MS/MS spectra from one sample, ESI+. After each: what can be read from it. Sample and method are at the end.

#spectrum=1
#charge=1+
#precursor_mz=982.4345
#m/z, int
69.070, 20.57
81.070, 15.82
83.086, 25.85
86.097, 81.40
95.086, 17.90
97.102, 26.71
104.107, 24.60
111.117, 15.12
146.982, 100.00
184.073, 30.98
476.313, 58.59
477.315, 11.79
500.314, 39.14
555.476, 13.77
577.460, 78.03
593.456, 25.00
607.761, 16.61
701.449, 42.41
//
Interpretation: Small ions: 111.117 C8H15+, 104.107 C5H14NO+, 97.102 C7H13+, 95.086 C7H11+, 86.097 C5H12N+, 83.086 C6H11+, 81.070 C6H9+, 69.070 C5H9+. Often a marker: 104.107 (choline); isomers are possible. Formula: undetermined. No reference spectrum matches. RT = 3304 s

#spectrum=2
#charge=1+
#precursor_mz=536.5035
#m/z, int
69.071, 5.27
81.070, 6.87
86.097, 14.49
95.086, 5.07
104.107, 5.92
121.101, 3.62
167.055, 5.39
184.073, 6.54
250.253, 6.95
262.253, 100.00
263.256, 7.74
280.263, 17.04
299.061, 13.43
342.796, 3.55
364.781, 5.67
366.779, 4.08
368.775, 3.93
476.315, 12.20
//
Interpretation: Ion formula C34H66NO3+; adduct and structure open. RT = 3330 s

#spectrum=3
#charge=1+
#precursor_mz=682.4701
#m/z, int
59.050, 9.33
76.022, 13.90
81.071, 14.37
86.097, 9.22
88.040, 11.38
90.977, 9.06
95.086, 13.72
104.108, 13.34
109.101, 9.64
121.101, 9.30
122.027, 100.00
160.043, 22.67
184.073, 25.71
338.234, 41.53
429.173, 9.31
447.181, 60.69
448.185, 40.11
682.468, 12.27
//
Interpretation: Small ions: 121.101 C9H13+, 109.101 C8H13+, 104.108 C5H14NO+, 95.086 C7H11+, 88.040 C3H6NO2+, 86.097 C5H12N+, 81.071 C6H9+, 59.050 C3H7O+. Formula: undetermined. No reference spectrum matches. RT = 3339 s

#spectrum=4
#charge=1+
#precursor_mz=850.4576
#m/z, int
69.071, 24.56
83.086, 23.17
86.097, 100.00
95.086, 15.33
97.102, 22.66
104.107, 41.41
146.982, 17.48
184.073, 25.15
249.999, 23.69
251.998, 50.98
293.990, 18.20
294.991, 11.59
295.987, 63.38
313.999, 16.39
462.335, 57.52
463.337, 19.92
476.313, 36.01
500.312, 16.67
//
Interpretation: Small ions: 104.107 C5H14NO+, 97.102 C7H13+, 95.086 C7H11+, 86.097 C5H12N+, 83.086 C6H11+, 69.071 C5H9+. Often a marker: 104.107 (choline); isomers are possible. Formula: undetermined. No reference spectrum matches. RT = 3332 s

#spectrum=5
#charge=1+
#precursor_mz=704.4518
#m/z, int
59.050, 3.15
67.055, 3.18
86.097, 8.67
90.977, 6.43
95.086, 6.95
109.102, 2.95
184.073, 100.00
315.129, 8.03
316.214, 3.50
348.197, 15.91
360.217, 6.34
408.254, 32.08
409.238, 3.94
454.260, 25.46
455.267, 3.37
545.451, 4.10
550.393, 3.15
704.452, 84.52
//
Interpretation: Small ions: 95.086 C7H11+, 86.097 C5H12N+. Formula: undetermined. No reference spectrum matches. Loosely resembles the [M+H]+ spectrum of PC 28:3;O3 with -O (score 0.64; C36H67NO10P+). RT = 3296 s

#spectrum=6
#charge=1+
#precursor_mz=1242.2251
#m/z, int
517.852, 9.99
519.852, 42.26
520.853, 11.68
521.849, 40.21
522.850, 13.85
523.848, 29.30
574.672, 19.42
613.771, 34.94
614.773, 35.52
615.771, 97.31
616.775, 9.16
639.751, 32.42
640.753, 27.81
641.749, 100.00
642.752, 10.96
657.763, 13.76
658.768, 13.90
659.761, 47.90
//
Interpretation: Formula: undetermined. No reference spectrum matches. RT = 3336 s

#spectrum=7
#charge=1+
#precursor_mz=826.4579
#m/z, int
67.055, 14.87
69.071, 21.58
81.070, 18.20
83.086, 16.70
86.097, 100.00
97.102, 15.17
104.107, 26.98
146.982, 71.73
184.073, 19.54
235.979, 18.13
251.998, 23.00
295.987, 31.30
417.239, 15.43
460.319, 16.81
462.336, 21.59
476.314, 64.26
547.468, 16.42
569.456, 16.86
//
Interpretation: Tentative composition C42H68NO15+. The call may need more than this one scan. RT = 3314 s.
Fragment ions: 67.055: C5H7+ | 69.071: C5H9+ | 81.070: C6H9+ | 83.086: C6H11+ | 97.102: C7H13+ | 184.073: C9H12O4+• | 460.319: C28H44O5+• | 462.336: C28H46O5+• | 476.314: C28H44O6+•

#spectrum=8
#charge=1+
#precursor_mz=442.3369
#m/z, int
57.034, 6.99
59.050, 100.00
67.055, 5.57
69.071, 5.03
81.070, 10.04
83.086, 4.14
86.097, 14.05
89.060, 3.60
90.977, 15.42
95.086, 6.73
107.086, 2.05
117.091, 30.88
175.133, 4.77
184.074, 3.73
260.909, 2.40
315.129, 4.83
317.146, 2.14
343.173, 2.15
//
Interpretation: [M+NH4]+ of C21H44O8; probably PPG (7), CC(O)COC(C)COC(C)COC(C)COC(C)COC(C)COC(C)CO or a near isomer. Class: Organooxygen compounds. RT = 3332 s.
Fragment ions: 57.034: C3H5O+ | 59.050: C3H7O+ | 67.055: C5H7+ | 69.071: C5H9+ | 81.070: C6H9+ | 83.086: C6H11+ | 95.086: C7H11+ | 117.091: C6H13O2+ | 175.133: C9H19O3+
Structure candidates for C21H44O8 [M+NH4]+, most likely first: PPG (7), CC(O)COC(C)COC(C)COC(C)COC(C)COC(C)COC(C)CO (33%) | CC(O)COCC(C)OCC(C)OCC(C)OCC(C)OCC(C)OCC(C)O (6%) | something else (61%)

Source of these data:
Species: Bathymodiolus childressi
Acquired on: Q Exactive
Preparation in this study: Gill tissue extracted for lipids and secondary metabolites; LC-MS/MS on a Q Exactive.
Material: gill tissue
Project: Bathymodiolus comp
Repository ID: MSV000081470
